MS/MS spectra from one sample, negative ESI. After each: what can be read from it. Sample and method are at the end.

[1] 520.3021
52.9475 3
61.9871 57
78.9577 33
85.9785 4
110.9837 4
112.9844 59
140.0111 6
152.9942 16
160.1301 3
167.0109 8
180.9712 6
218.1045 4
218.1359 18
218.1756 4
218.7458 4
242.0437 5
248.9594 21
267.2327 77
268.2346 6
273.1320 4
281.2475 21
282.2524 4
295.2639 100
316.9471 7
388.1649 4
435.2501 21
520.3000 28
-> Ion formula probably C25H47NO8P-. Another ion of the same compound would help confirm this. The spectrum may be mixed. Retention 604 s. CE 40.
Peak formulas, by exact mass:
  520.3000 C25H47NO8P- (precursor)
  435.2501 C21H40O7P- (C4H7NO lost)
  295.2639 C19H35O2-
  281.2475 C18H33O2-
  267.2327 C17H31O2-
  167.0109 C4H8O5P-
  152.9942 C3H6O5P-
  140.0111 C2H7NO4P-
  110.9837 CH4O4P-
  78.9577 O3P-

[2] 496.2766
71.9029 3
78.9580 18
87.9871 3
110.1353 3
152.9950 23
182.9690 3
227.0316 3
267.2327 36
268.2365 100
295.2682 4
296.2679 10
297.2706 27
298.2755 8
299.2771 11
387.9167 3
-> Ion formula probably C23H44O9P-. The selected precursor is its M+1 isotope peak. The spectrum may be mixed. Retention 606 s. CE 40.

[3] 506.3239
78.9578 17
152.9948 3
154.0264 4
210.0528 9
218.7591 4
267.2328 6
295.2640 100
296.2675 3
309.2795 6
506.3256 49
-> Ion formula probably C25H49NO7P-. Retention 608 s. CE 40.
Peak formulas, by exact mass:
  506.3256 C25H49NO7P- (precursor)
  309.2795 C20H37O2- (C5H12NO5P lost)
  295.2640 C19H35O2-
  267.2328 C17H31O2-
  210.0528 C6H13NO5P-
  154.0264 C3H9NO4P-
  78.9578 O3P-

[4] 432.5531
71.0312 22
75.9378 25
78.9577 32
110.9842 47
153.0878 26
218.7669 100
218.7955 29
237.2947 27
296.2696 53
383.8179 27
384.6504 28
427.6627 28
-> Likely inorganic or metal-containing ion. Retention 608 s. CE 40.

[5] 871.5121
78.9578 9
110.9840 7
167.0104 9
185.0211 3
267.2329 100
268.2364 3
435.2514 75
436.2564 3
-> Ion formula probably C42H81O14P2-. Another ion of the same compound would help confirm this. Retention 608 s. CE 40.
Peak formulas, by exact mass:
  267.2329 C17H31O2-
  167.0104 C4H8O5P-
  110.9840 CH4O4P-
  78.9578 O3P-

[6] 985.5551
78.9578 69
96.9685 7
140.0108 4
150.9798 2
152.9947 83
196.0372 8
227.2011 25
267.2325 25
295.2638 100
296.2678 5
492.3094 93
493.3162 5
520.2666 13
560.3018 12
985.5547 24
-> Likely formula C23H44NO8P ([2M-H]-, ion C46H87N2O16P2-). Another ion of the same compound would help confirm this. The spectrum may be mixed. Retention 609 s. CE 40.
Peak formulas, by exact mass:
  985.5547 C46H87N2O16P2- (precursor)
  295.2638 C19H35O2-
  267.2325 C17H31O2-
  227.2011 C14H27O2-
  196.0372 C5H11NO5P-
  152.9947 C3H6O5P-
  96.9685 H2O4P-
  78.9578 O3P-

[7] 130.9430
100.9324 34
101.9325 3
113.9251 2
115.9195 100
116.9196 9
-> Likely inorganic or metal-containing ion. Retention 609 s. CE 40.

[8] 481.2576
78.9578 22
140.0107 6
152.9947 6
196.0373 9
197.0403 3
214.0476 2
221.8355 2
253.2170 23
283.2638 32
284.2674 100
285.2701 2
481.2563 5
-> Composition C22H42O9P-; not identified further. The spectrum may be mixed. Retention 611 s. CE 40.

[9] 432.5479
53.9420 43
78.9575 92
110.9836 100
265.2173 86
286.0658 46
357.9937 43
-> Likely inorganic or metal-containing ion. Retention 612 s. CE 40.

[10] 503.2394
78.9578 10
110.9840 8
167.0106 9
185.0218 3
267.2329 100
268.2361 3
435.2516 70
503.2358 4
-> Probably LPA 18:1, C21H41O7P, as [M-H+HCOONa]-. Another ion of the same compound would help confirm this. Retention 613 s. CE 40.
Peak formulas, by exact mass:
  503.2358 C22H41NaO9P- (precursor)
  435.2516 C21H40O7P- (CHNaO2 lost)
  267.2329 C17H31O2-
  78.9578 O3P-

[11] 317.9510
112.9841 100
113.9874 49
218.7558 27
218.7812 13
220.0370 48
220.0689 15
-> Likely inorganic or metal-containing ion. A better scan would help confirm this. Retention 614 s. CE 40.

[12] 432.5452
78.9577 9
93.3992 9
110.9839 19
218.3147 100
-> Likely inorganic or metal-containing ion. A better scan would help confirm this. Retention 614 s. CE 40.

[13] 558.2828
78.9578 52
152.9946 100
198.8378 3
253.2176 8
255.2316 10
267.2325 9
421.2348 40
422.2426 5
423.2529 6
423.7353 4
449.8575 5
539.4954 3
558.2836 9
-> A weak lead: LPS 21:4, C27H46NO9P, [M-H]-. Retention 614 s. CE 40.
Peak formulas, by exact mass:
  558.2836 C27H45NO9P- (precursor)
  422.2426 C23H37NO4P- (C4H8O5 lost)
  421.2348 C20H38O7P- (C7H7NO2 lost)
  267.2325 C17H31O2-
  255.2316 C16H31O2-
  253.2176 C16H29O2-
  152.9946 C3H6O5P-
  78.9578 O3P-

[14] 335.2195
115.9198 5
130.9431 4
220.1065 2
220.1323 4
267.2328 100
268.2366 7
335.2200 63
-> Likely formula C18H34O4 ([M+Na-2H]-, ion C18H32NaO4-). Another ion of the same compound would help confirm this. Retention 616 s. CE 40.
Peak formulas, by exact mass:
  335.2200 C18H32NaO4- (precursor)
  267.2328 C17H31O2- (CHNaO2 lost)

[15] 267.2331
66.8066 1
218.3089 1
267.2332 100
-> Ion formula probably C17H31O2-. Another ion of the same compound would help confirm this. Retention 617 s. CE 40.

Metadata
Source: Edwardsiella tarda
Acquired on: Agilent 6470A
Material: Bacterial cells
Medium: M9 minimal medium
Time: 5 h
Treatment: control (no arginine)
Strain: ATCC 15947
This injection: sample source: Wild-type
Study: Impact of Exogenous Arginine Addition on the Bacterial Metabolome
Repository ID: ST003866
